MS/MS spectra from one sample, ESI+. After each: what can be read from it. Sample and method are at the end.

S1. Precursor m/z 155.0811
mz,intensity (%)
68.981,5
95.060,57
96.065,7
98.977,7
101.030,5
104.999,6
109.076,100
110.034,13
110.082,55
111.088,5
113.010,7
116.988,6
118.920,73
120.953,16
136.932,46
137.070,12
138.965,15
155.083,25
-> Ion formula C7H11N2O2+; adduct and structure open. This scan alone may not settle the call. tR 16 s.

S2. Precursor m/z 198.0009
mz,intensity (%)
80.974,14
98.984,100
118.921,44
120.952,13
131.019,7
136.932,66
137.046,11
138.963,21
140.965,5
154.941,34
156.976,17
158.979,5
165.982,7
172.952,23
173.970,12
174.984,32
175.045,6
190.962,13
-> Likely inorganic or metal-containing ion. (p = 0.80). tR 17 s.

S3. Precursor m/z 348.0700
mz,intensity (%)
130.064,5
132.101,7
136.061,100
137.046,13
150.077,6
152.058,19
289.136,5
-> Likely adenosine 5'-monophosphate, Nc1ncnc2c1ncn2C1OC(COP(=O)(O)O)C(O)C1O (C10H14N5O7P, [M+H]+). Likely class: Purine nucleotides. (p = 0.78). tR 21 s.
Candidates for C10H14N5O7P [M+H]+, with the chance of each: adenosine 5'-monophosphate, Nc1ncnc2c1ncn2C1OC(COP(=O)(O)O)C(O)C1O 78% | 3'-AMP, Nc1ncnc2c1ncn2C1OC(CO)C(OP(=O)(O)O)C1O 3% | other 19%

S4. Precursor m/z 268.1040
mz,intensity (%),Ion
110.035,5,C4H4N3O+
110.072,2,
119.035,3,
135.029,4,C5H3N4O+
136.062,100,C5H6N5+
137.045,75,
138.047,5,
150.055,11,C8H8NO2+
152.057,15,C5H6N5O+
153.042,3,
-> Tentatively Adenosine, Nc1ncnc2c1ncn2C1OC(CO)C(O)C1O (C10H13N5O4, [M+H]+). Likely class: Purine nucleosides. (p = 0.65). tR 22 s.
Candidates for C10H13N5O4 [M+H]+, with the chance of each: Adenosine, Nc1ncnc2c1ncn2C1OC(CO)C(O)C1O 65% | 2'-Deoxyguanosine, N=c1nc(O)c2ncn(C3CC(O)C(CO)O3)c2[nH]1 3% | other 32%

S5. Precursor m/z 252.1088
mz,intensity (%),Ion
110.035,2,
110.059,2,
117.055,3,
119.036,12,C5H3N4+
122.075,2,
123.081,3,
136.062,100,C5H6N5+
137.046,59,
195.101,2,
232.153,2,
-> Tentatively Deoxyadenosine, Nc1ncnc2c1ncn2C1CC(O)C(CO)O1 (C10H13N5O3, [M+H]+). (p = 0.59). tR 24 s.
Candidates for C10H13N5O3 [M+H]+, with the chance of each: Deoxyadenosine, Nc1ncnc2c1ncn2C1CC(O)C(CO)O1 59% | 5'-deoxyadenosine, CC1OC(n2cnc3c(N)ncnc32)C(O)C1O 4% | cordycepin, Nc1ncnc2c1ncn2C1OC(CO)CC1O 4% | other 33%

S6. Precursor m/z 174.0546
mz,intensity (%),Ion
84.961,10,
90.904,31,
92.899,5,
119.049,5,C8H7O+ (loss of C2HNO)
128.049,100,C9H6N+ (loss of CH2O2)
129.053,17,
140.957,6,
146.060,43,C9H8NO+ (loss of CO)
147.063,6,
-> Tentatively 2-quinolinecarboxylic acid, O=C(O)c1ccc2ccccc2n1 (C10H7NO2, [M+H]+). (p = 0.63). tR 80 s.
Candidates for C10H7NO2 [M+H]+, with the chance of each: 2-quinolinecarboxylic acid, O=C(O)c1ccc2ccccc2n1 63% | other 37%

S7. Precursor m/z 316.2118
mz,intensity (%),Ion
81.069,11,C6H9+
93.069,4,C7H9+
95.088,7,
102.091,100,C5H12NO+
103.095,6,
115.038,12,C5H7O3+
123.043,7,
123.116,27,C9H15+
124.122,7,
128.108,15,
159.003,5,
161.061,11,C10H9O2+
316.209,12,C16H30NO5+ (precursor)
-> C16H30NO5+; most likely C16H29NO5 as [M+H]+. No structure assigned. (p = 0.89). tR 151 s.
Candidates for C16H29NO5 [M+H]+, with the chance of each: COC(=O)CCC(=O)OCCN1C(C)(C)CC(O)CC1(C)C 11% | CC1(C)CC(OC(=O)CCCC(=O)O)CC(C)(C)N1CCO (in silico) 3% | COC(=O)CCC(=O)OC1CC(C)(C)N(CCO)C(C)(C)C1 (in silico) 3% | other 83%

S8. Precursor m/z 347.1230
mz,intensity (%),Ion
161.058,8,
199.087,12,C12H11N2O+
213.104,8,C13H13N2O+
227.078,8,
229.100,9,
241.099,10,C14H13N2O2+
242.103,8,C11H16NO5+
255.073,15,
255.112,10,
269.094,22,
283.104,50,
284.117,9,
287.102,13,C15H15N2O4+ (loss of C2H4O2)
293.093,9,C17H13N2O3+ (loss of 3 H2O)
311.102,100,C17H15N2O4+ (loss of 2 H2O)
312.101,14,
329.114,56,C17H17N2O5+ (loss of H2O)
347.128,11,C17H19N2O6+ (precursor)
-> C17H19N2O6+; most likely C17H18N2O6 as [M+H]+. No structure assigned. (p = 0.84). tR 207 s.
Candidates for C17H18N2O6 [M+H]+, with the chance of each: O=Cc1cc(CCC(=O)O)c(Cc2[nH]c(C=O)cc2CCC(=O)O)[nH]1 20% | other 80%

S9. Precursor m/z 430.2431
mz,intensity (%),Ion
81.068,4,
99.044,10,C5H7O2+
102.089,7,
115.038,17,C5H7O3+
123.117,17,C9H15+
159.066,43,C7H11O4+
160.066,4,
179.109,5,
216.123,100,C10H18NO4+
217.127,12,
242.133,4,
430.248,15,C21H36NO8+ (precursor)
-> Likely COC(=O)CCC(=O)OCCN1C(C)(C)CC(OC(=O)CCC(=O)OC)CC1(C)C (C21H35NO8, [M+H]+). (p = 0.78). tR 207 s.
Candidates for C21H35NO8 [M+H]+, with the chance of each: COC(=O)CCC(=O)OCCN1C(C)(C)CC(OC(=O)CCC(=O)OC)CC1(C)C 78% | other 22%

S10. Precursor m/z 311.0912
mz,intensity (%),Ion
107.049,14,C7H7O+
145.065,6,C10H9O+
191.086,5,C15H11+
209.095,3,
211.075,7,C14H11O2+
219.080,16,C16H11O+ (loss of C2H4O4)
220.086,6,
221.097,5,C16H13O+ (loss of C2H2O4)
229.071,3,
231.082,5,C17H11O+ (loss of CH4O4)
237.091,12,C16H13O2+ (loss of C2H2O3)
247.075,100,C17H11O2+ (loss of CH2O2 + H2O)
248.079,21,
249.092,4,
253.085,4,C16H13O3+ (loss of C2H2O2)
265.085,11,C17H13O3+ (loss of CH2O2)
275.069,6,C18H11O3+ (loss of 2 H2O)
311.090,4,C18H15O5+ (precursor)
-> C18H15O5+; most likely C18H14O5 as [M+H]+. No structure assigned. (p = 0.88). tR 209 s.

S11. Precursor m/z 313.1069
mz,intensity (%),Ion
107.049,19,C7H7O+
145.065,10,C10H9O+
173.060,14,C11H9O2+
179.087,10,C14H11+
197.095,15,
207.080,23,C15H11O+
210.067,16,
211.073,11,
221.096,41,C16H13O+ (loss of C2H4O4)
225.091,62,C15H13O2+ (loss of C3H4O3)
226.094,8,
249.091,73,C17H13O2+ (loss of CH2O2 + H2O)
250.096,10,
253.087,12,C16H13O3+ (loss of C2H4O2)
267.101,100,C17H15O3+ (loss of CH2O2)
268.107,17,
277.087,20,C18H13O3+ (loss of 2 H2O)
295.097,24,C18H15O4+ (loss of H2O)
-> C18H17O5+; most likely C18H16O5 as [M+H]+. No structure assigned. (p = 0.90). tR 223 s.

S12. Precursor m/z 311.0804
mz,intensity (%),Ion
92.050,14,C6H6N+
108.044,35,C6H6NO+
109.047,2,
127.050,4,
141.053,5,
154.061,10,C6H8N3O2+
155.069,7,
156.011,35,C6H6NO2S+
156.076,100,C6H10N3O2+
157.014,3,
157.048,2,
157.080,6,
173.058,9,
218.022,9,C6H8N3O4S+ (loss of C6H7N)
230.081,4,
245.103,12,C12H13N4O2+ (loss of H2O2S)
311.080,14,C12H15N4O4S+ (precursor)
-> Likely Sulfadimethoxine, COc1cc(NS(=O)(=O)c2ccc(N)cc2)nc(OC)n1 (C12H14N4O4S, [M+H]+). (p = 0.79). tR 232 s.
Candidates for C12H14N4O4S [M+H]+, with the chance of each: Sulfadimethoxine, COc1cc(NS(=O)(=O)c2ccc(N)cc2)nc(OC)n1 79% | sulphamoprine, COc1cc(OC)nc(NS(=O)(=O)c2ccc(N)cc2)n1 9% | Sulfadoxine, COc1ncnc(NS(=O)(=O)c2ccc(N)cc2)c1OC 5% | other 7%

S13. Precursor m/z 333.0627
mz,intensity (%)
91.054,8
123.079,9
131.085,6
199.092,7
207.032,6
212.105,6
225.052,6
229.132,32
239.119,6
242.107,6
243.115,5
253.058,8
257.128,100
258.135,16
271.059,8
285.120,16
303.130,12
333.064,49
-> Ion formula C12H14N4NaO4S+; adduct and structure open. This ion alone may not settle the call. Much of the strong signal is not assigned to this ion. tR 233 s.

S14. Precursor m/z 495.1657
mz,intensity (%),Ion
123.044,6,
175.078,6,
267.120,8,
295.117,7,C15H19O6+
309.132,6,C16H21O6+
333.060,12,C16H13O8+
353.112,7,
367.132,7,C25H19O3+
385.048,13,
385.191,6,
395.129,28,C26H19O4+
413.137,26,C26H21O5+ (loss of CH6O4)
414.145,7,
423.124,100,C27H19O5+ (loss of H8O4)
424.087,7,
424.129,18,
441.132,14,C27H21O6+ (loss of 3 H2O)
459.142,19,C27H23O7+ (loss of 2 H2O)
-> Ion formula probably C27H27O9+. This ion alone may not settle the call. (p = 0.66). tR 234 s.

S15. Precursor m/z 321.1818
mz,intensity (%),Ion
83.086,25,C6H11+
108.081,100,C7H10N+
109.084,13,
122.099,6,
126.091,29,C7H12NO+
136.075,67,C8H10NO+
137.079,7,
148.075,8,C9H10NO+
150.091,91,C9H12NO+
151.096,8,
160.076,10,C10H10NO+
168.101,82,C9H14NO2+
178.087,31,C10H12NO2+
179.086,6,C14H11+
196.096,25,C10H14NO3+
233.165,10,C14H21N2O+ (loss of C3H4O3)
261.160,10,C15H21N2O2+ (loss of C2H4O2)
275.170,13,
-> C17H25N2O4+; most likely C17H24N2O4 as [M+H]+. No structure assigned. (p = 0.89). tR 238 s.

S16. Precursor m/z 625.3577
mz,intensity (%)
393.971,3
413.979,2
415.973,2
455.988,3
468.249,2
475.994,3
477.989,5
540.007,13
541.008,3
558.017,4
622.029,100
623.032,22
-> Ion formula C34H49N4O7+; adduct and structure open. This scan alone may not settle the call. Much of the strong signal is not assigned to this ion. tR 250 s.

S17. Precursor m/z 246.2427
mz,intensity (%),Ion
70.064,5,C4H8N+
88.075,11,C4H10NO+
102.094,8,
106.086,8,C4H12NO2+
124.086,8,
151.019,5,
184.209,7,
187.026,6,
228.231,27,C14H30NO+ (loss of H2O)
244.209,8,
246.243,100,C14H32NO2+ (precursor)
-> Ion formula C14H32NO2+; adduct and structure open. This scan alone may not settle the call. (p = 0.98). tR 272 s.
Candidates for C14H28O2 [M+NH4]+, with the chance of each: Myristic acid, CCCCCCCCCCCCCC(=O)O 30% | Ethyl dodecanoate, CCCCCCCCCCCC(=O)OCC 3% | other 67%

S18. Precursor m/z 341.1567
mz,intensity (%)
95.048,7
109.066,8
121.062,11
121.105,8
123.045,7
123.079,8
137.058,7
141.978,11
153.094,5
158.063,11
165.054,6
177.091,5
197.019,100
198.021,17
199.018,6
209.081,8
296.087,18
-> Small ions: 109.066 C7H9O+. No confident formula. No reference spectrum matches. tR 275 s.

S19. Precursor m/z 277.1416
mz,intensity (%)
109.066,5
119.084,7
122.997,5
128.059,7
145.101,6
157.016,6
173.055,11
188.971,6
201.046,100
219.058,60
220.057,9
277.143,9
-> Small ions: 145.101 C11H13+. No confident formula. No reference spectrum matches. tR 301 s.

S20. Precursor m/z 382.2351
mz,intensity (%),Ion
99.082,6,
123.039,12,
131.082,6,
139.072,8,
149.058,8,
165.056,7,
195.103,9,
209.082,8,
210.222,100,C14H28N+
211.223,9,
223.068,6,
228.232,31,C14H30NO+
229.233,7,
308.198,9,C14H31NO4P+ (loss of C3H6O2)
319.223,6,
382.239,10,C17H37NO6P+ (precursor)
-> Ion formula probably C17H37NO6P+. (p = 0.65). tR 325 s.

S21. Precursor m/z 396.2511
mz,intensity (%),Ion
84.077,2,
109.101,3,
126.032,2,
137.097,3,
155.013,5,
171.032,3,
193.084,3,
209.076,4,
224.237,100,C15H30N+
225.239,16,
237.107,3,
242.247,34,C15H32NO+
243.249,6,
267.124,3,
322.213,5,C15H33NO4P+ (loss of C3H6O2)
323.218,2,
378.244,4,
396.252,8,C18H39NO6P+ (precursor)
-> C18H39NO6P+; most likely C18H38NO6P as [M+H]+. No structure assigned. (p = 0.80). tR 340 s.

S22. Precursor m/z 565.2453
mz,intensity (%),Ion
123.039,2,
171.033,1,
197.078,2,
255.120,1,
263.126,1,
267.121,1,
309.128,1,C23H17O+
329.159,1,C17H21N4O3+
492.214,1,C32H30NO4+ (loss of CH3N3O)
494.231,1,C32H32NO4+ (loss of CHN3O)
494.261,1,
506.229,3,
507.238,2,C31H31N4O3+ (loss of C2H2O2)
522.248,1,
523.270,1,
536.215,1,C32H30N3O5+ (loss of CH3N)
537.252,3,C32H33N4O4+ (loss of CO)
565.245,100,C33H33N4O5+ (precursor)
-> C33H33N4O5+; most likely C33H32N4O5 as [M+H]+. No structure assigned. This scan alone may not settle the call. (p = 0.73). tR 416 s.
Candidates for C33H32N4O5 [M+H]+, with the chance of each: C=CC1=C(C)c2nc1cc1[nH]c(cc3nc(cc4[nH]c([o+]2)c(C=C)c4C)C(C)=C3CCC(=O)O)c(CCC(=O)[O-])c1C 16% | C=Cc1c(C)c2cc3nc(c4c5nc(cc6[nH]c(cc1[nH]2)c(C)c6CC)C(C)=C5C(=O)OC(=O)C4)C(CCC(=O)O)C3 3% | other 81%

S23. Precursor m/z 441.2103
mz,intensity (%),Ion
99.082,26,
121.063,33,
122.033,26,
123.041,100,
135.116,27,C10H15+
151.145,29,
179.068,29,
181.081,43,
193.082,46,
197.079,30,
209.079,34,
237.112,49,
239.089,30,C10H16NaO5+
251.086,29,
255.122,32,
267.121,32,
311.144,26,C14H24NaO6+
439.266,40,
-> C20H34NaO9+; most likely C20H34O9 as [M+Na]+. No structure assigned. This scan alone may not settle the call. (p = 0.79). tR 448 s.

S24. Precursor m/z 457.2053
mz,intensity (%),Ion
109.102,40,C8H13+
123.042,100,
137.057,54,
138.064,33,
164.083,33,
165.052,38,
179.068,64,
179.107,41,C11H15O2+
181.083,46,
193.083,37,
197.077,66,
209.078,61,
211.095,34,
237.110,49,
255.116,35,
267.118,35,
269.135,47,C12H22NaO5+
325.167,42,
-> C20H34NaO10+; most likely C20H34O10 as [M+Na]+. No structure assigned. This scan alone may not settle the call. (p = 0.79). tR 470 s.

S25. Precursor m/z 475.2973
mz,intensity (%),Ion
111.082,7,
123.041,13,
137.058,8,
139.078,6,
163.072,6,
179.069,6,
197.079,13,
251.047,100,C12H12O4P+
252.049,15,
253.143,6,
255.124,9,
271.112,8,
307.110,79,C16H20O4P+
308.111,23,
363.171,63,C20H28O4P+
364.177,13,
473.250,7,
473.322,8,
-> C28H44O4P+; most likely C28H43O4P as [M+H]+. No structure assigned. (p = 0.85). tR 479 s.
Candidates for C28H43O4P [M+H]+, with the chance of each: bis(2,4-ditert-butylphenyl) hydrogen phosphate, CC(C)(C)c1ccc(OP(=O)(O)Oc2ccc(C(C)(C)C)cc2C(C)(C)C)c(C(C)(C)C)c1 30% | bis(2,6-ditert-butylphenyl) hydrogen phosphate, CC(C)(C)c1cccc(C(C)(C)C)c1OP(=O)(O)Oc1c(C(C)(C)C)cccc1C(C)(C)C 7% | CC(C)(C)CC(C)(C)c1ccc(OP(=O)(O)Oc2ccc(C(C)(C)CC(C)(C)C)cc2)cc1 4% | bis(3,5-ditert-butylphenyl) hydrogen phosphate, CC(C)(C)c1cc(OP(=O)(O)Oc2cc(C(C)(C)C)cc(C(C)(C)C)c2)cc(C(C)(C)C)c1 3% | other 56%

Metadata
Organism: Ceratotherium simum simum
MS platform: maXis
Preparation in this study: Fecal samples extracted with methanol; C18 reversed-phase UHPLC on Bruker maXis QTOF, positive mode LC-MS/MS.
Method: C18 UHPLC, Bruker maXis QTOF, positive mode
Material: feces
Extract: methanol
Dataset: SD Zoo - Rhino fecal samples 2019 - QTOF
